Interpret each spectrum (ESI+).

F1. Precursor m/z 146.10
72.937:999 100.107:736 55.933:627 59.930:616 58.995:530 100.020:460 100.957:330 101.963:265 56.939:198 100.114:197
Likely inorganic or metal-containing ion. A better scan would help confirm this. (p = 0.78). Observed at 1.8 min.

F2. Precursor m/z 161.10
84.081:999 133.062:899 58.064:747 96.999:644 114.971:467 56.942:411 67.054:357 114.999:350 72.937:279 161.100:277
Likely inorganic or metal-containing ion. A better scan would help confirm this. (p = 0.78). Observed at 1.8 min.

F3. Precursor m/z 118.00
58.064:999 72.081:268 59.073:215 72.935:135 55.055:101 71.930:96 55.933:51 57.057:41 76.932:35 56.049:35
Likely inorganic or metal-containing ion. A better scan would help confirm this. (p = 0.78). Observed at 1.8 min.

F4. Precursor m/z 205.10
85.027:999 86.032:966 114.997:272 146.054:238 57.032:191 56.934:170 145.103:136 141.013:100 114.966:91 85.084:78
Likely inorganic or metal-containing ion. A better scan would help confirm this. (p = 0.78). Observed at 1.8 min.

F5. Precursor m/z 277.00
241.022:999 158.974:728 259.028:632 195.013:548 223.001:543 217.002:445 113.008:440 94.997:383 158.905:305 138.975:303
Likely inorganic or metal-containing ion. A better scan would help confirm this. (p = 0.78). Observed at 1.8 min.

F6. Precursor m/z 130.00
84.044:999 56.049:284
Likely inorganic or metal-containing ion. A better scan would help confirm this. (p = 0.78). Observed at 1.8 min.

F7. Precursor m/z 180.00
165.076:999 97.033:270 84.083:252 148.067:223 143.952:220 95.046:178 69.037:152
Likely inorganic or metal-containing ion. A better scan would help confirm this. (p = 0.78). Observed at 1.8 min.

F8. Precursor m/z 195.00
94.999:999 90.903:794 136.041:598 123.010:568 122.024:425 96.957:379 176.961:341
Likely inorganic or metal-containing ion. A better scan would help confirm this. (p = 0.78) The spectrum may be mixed. Observed at 1.8 min.

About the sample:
Organism: Mus musculus
MS platform: ABI Sciex 5600 TripleTOF
Treatment: untreated control
Genotype: wild type
Material: serum
This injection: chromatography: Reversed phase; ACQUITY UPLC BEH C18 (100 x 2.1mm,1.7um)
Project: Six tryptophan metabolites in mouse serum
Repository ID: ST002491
